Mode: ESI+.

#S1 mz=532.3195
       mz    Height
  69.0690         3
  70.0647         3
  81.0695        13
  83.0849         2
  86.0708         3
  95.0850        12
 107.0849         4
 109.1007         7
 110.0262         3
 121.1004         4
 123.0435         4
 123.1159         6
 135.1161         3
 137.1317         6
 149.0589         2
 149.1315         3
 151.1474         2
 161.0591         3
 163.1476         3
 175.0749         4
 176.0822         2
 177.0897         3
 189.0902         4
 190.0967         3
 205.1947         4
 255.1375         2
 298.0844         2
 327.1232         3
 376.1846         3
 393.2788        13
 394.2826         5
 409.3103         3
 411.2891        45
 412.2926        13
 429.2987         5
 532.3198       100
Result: Fragments with one fitting formula: 163.1476 C12H19+, 109.1007 C8H13+, 107.0849 C8H11+, 95.0850 C7H11+, 81.0695 C6H9+, 70.0647 C4H8N+, 69.0690 C5H9+. Retention time: 671 s.

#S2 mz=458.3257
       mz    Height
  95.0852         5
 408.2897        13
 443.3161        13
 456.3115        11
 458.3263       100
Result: Best ion formula, uncertain: C28H44NO4+. Retention time: 629 s.

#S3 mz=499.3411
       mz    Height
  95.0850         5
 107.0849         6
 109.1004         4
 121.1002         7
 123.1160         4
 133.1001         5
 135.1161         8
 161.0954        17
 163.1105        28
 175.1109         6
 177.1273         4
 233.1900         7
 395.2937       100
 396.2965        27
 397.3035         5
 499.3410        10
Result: C31H47O5+; most likely C31H46O5 as [M+H]+. No structure assigned. Confidence 0.83. Retention time: 672 s.
Possible structures for C31H46O5 [M+H]+ (probability): CC(O)CC(=O)OC1CC2C3(C)CCCC4(CC4C)C3CCC2(C)C2CCC3=C(C(=O)OC3C)C12C: 0.10 | none of these: 0.90
Fragment ions: m/z 499.3410 C31H47O5+ precursor | m/z 395.2937 C27H39O2+ | m/z 233.1900 C16H25O+ | m/z 177.1273 C12H17O+ | m/z 175.1109 C12H15O+ | m/z 163.1105 C11H15O+ | m/z 161.0954 C11H13O+ | m/z 133.1001 C10H13+ | m/z 109.1004 C8H13+ | m/z 107.0849 C8H11+ | m/z 95.0850 C7H11+

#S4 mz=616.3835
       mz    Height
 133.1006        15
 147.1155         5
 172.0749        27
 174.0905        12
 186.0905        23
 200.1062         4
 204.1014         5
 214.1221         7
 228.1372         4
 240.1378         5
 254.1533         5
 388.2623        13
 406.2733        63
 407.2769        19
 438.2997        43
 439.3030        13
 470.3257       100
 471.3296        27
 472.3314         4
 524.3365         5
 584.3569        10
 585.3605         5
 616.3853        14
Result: C35H54NO8+; most likely C35H53NO8 as [M+H]+. No structure assigned. Confidence 0.83. Retention time: 663 s.
Fragment ions: m/z 616.3853 C35H54NO8+ precursor | m/z 584.3569 C34H50NO7+ | m/z 524.3365 C32H46NO5+ | m/z 470.3257 C29H44NO4+ | m/z 438.2997 C28H40NO3+ | m/z 406.2733 C27H36NO2+ | m/z 254.1533 C17H20NO+ | m/z 240.1378 C16H18NO+ | m/z 228.1372 C15H18NO+ | m/z 214.1221 C14H16NO+ | m/z 204.1014 C12H14NO2+ | m/z 200.1062 C13H14NO+ | m/z 186.0905 C12H12NO+ | m/z 174.0905 C11H12NO+ | m/z 172.0749 C11H10NO+ | m/z 147.1155 C11H15+ | m/z 133.1006 C10H13+

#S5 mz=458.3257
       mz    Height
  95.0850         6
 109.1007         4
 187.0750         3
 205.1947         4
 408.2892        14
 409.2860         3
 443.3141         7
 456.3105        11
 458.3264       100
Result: Best ion formula, uncertain: C28H44NO4+. This scan alone may not settle the call. Confidence 0.70. Retention time: 630 s.
Fragment ions: m/z 458.3264 C28H44NO4+ precursor | m/z 408.2892 C27H38NO2+ | m/z 187.0750 C12H11O2+ | m/z 109.1007 C8H13+ | m/z 95.0850 C7H11+

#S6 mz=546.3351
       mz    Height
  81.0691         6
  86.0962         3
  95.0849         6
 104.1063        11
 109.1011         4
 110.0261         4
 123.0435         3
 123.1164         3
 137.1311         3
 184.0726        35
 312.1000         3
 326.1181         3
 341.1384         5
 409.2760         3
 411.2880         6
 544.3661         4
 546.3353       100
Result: Fragments with one fitting formula: 109.1011 C8H13+, 104.1063 C5H14NO+, 95.0849 C7H11+, 86.0962 C5H12N+. Commonly read as 104.1063 (choline), though other structures fit. Retention time: 669 s.

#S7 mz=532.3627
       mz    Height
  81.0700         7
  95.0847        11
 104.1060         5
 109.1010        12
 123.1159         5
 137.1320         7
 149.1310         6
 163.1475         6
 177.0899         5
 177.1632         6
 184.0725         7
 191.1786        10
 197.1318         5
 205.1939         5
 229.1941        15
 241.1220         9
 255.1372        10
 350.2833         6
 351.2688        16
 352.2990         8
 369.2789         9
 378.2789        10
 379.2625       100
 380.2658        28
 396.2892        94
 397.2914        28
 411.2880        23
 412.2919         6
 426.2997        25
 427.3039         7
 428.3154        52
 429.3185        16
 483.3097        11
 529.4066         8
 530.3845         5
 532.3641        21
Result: Fragments with one fitting formula: 163.1475 C12H19+, 109.1010 C8H13+, 104.1060 C5H14NO+, 81.0700 C6H9+. Retention time: 628 s.

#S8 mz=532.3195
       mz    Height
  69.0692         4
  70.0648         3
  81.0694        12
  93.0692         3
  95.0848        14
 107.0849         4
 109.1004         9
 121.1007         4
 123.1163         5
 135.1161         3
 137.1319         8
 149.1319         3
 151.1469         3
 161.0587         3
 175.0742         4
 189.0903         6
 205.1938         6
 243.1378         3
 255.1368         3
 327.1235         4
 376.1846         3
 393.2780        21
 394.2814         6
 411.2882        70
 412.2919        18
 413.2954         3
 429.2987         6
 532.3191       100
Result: Fragments with one fitting formula: 107.0849 C8H11+, 81.0694 C6H9+, 69.0692 C5H9+. Retention time: 670 s.

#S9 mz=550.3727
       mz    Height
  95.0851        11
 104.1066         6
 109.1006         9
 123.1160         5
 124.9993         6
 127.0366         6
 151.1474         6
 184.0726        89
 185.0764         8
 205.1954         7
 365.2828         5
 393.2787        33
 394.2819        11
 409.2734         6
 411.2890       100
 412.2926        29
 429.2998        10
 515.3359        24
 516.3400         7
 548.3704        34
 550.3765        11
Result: Mass differences fit H2O + NH3 to 515.3359. Fragments with one fitting formula: 109.1006 C8H13+, 104.1066 C5H14NO+, 95.0851 C7H11+. Retention time: 665 s.

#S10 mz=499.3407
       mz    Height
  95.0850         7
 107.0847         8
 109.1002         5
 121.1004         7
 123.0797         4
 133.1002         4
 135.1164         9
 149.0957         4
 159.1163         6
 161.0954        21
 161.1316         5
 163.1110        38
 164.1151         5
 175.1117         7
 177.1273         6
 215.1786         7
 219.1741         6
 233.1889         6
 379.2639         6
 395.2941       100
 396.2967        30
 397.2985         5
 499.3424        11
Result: C31H47O5+; most likely C31H46O5 as [M+H]+. No structure assigned. Confidence 0.83. Retention time: 673 s.
Possible structures for C31H46O5 [M+H]+ (probability): CC(O)CC(=O)OC1CC2C3(C)CCCC4(CC4C)C3CCC2(C)C2CCC3=C(C(=O)OC3C)C12C: 0.10 | none of these: 0.90
Fragment ions: m/z 499.3424 C31H47O5+ precursor | m/z 395.2941 C27H39O2+ | m/z 379.2639 C26H35O2+ | m/z 233.1889 C16H25O+ | m/z 219.1741 C15H23O+ | m/z 215.1786 C16H23+ | m/z 177.1273 C12H17O+ | m/z 175.1117 C12H15O+ | m/z 163.1110 C11H15O+ | m/z 161.1316 C12H17+ | m/z 161.0954 C11H13O+ | m/z 159.1163 C12H15+ | m/z 149.0957 C10H13O+ | m/z 133.1002 C10H13+ | m/z 123.0797 C8H11O+ | m/z 109.1002 C8H13+ | m/z 107.0847 C8H11+ | m/z 95.0850 C7H11+

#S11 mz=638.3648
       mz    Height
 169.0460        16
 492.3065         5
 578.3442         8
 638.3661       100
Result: Best ion formula, uncertain: C35H53NNaO8+. Confidence 0.59. Retention time: 663 s.
Fragment ions: m/z 638.3661 C35H53NNaO8+ precursor | m/z 578.3442 C33H49NNaO6+ | m/z 492.3065 C29H43NNaO4+ | m/z 169.0460 C6H10NaO4+

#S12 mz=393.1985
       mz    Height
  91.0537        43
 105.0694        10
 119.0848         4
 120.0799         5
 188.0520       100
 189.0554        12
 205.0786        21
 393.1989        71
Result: Best ion formula, uncertain: C24H29N2OS+. Confidence 0.68. Retention time: 622 s.
Fragment ions: m/z 393.1989 C24H29N2OS+ precursor | m/z 205.0786 C11H13N2S+ | m/z 188.0520 C11H10NS+ | m/z 120.0799 C8H10N+ | m/z 119.0848 C9H11+ | m/z 105.0694 C8H9+ | m/z 91.0537 C7H7+

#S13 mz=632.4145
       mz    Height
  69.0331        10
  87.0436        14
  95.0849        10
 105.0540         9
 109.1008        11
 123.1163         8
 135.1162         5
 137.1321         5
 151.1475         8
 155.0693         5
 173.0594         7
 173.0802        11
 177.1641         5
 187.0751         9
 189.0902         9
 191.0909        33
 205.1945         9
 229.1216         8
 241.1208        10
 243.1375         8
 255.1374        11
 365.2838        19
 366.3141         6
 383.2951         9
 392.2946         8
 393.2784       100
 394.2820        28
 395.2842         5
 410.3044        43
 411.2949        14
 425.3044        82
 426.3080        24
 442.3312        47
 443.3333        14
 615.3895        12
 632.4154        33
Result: Mass differences fit NH3 to 615.3895. Fragments with one fitting formula: 109.1008 C8H13+, 105.0540 C4H9O3+, 95.0849 C7H11+, 87.0436 C4H7O2+. Tentative formulas, best first: C36H58NO8+ (100% of fragment height). Retention time: 635 s.

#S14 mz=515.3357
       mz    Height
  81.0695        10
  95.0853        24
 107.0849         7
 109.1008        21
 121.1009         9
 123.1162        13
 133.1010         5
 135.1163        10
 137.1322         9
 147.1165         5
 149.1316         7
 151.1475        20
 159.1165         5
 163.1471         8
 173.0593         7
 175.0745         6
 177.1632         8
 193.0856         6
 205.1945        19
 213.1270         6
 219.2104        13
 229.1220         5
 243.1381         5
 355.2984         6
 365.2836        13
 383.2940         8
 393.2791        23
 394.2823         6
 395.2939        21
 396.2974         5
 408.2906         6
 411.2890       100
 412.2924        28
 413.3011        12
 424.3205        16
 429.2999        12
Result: C31H47O6+; most likely C31H46O6 as [M+H]+. No structure assigned. Confidence 0.83. Retention time: 652 s.
Fragment ions: m/z 429.2999 C27H41O4+ | m/z 413.3011 C27H41O3+ | m/z 411.2890 C27H39O3+ | m/z 395.2939 C27H39O2+ | m/z 393.2791 C27H37O2+ | m/z 383.2940 C26H39O2+ | m/z 365.2836 C26H37O+ | m/z 355.2984 C25H39O+ | m/z 243.1381 C16H19O2+ | m/z 229.1220 C15H17O2+ | m/z 219.2104 C16H27+ | m/z 213.1270 C15H17O+ | m/z 193.0856 C11H13O3+ | m/z 177.1632 C13H21+ | m/z 175.0745 C11H11O2+ | m/z 173.0593 C11H9O2+ | m/z 163.1471 C12H19+ | m/z 159.1165 C12H15+ | m/z 149.1316 C11H17+ | m/z 147.1165 C11H15+ | m/z 133.1010 C10H13+ | m/z 109.1008 C8H13+ | m/z 107.0849 C8H11+ | m/z 95.0853 C7H11+ | m/z 81.0695 C6H9+

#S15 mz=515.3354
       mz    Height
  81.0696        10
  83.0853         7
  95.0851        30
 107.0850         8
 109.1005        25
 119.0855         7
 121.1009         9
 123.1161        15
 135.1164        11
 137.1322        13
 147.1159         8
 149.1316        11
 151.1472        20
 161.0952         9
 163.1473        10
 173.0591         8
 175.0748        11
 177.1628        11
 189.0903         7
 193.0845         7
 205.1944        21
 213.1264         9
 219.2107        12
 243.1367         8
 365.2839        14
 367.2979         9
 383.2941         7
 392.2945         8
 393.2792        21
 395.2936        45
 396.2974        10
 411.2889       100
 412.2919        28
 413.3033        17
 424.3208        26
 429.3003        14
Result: C31H47O6+; most likely C31H46O6 as [M+H]+. No structure assigned. Confidence 0.83. Retention time: 649 s.
Fragment ions: m/z 429.3003 C27H41O4+ | m/z 413.3033 C27H41O3+ | m/z 411.2889 C27H39O3+ | m/z 395.2936 C27H39O2+ | m/z 393.2792 C27H37O2+ | m/z 383.2941 C26H39O2+ | m/z 367.2979 C26H39O+ | m/z 365.2839 C26H37O+ | m/z 243.1367 C16H19O2+ | m/z 219.2107 C16H27+ | m/z 213.1264 C15H17O+ | m/z 193.0845 C11H13O3+ | m/z 189.0903 C12H13O2+ | m/z 177.1628 C13H21+ | m/z 175.0748 C11H11O2+ | m/z 173.0591 C11H9O2+ | m/z 163.1473 C12H19+ | m/z 161.0952 C11H13O+ | m/z 149.1316 C11H17+ | m/z 147.1159 C11H15+ | m/z 119.0855 C9H11+ | m/z 109.1005 C8H13+ | m/z 107.0850 C8H11+ | m/z 95.0851 C7H11+ | m/z 83.0853 C6H11+ | m/z 81.0696 C6H9+

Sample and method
Sample origin: Mycale (sponge)
Material: frozen sponge tissue
Method: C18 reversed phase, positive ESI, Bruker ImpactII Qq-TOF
Extract: dichloromethane-methanol (1:1)
Setting: Solomon Islands
Data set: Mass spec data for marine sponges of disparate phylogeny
Keywords: Marine sponge, Natural products
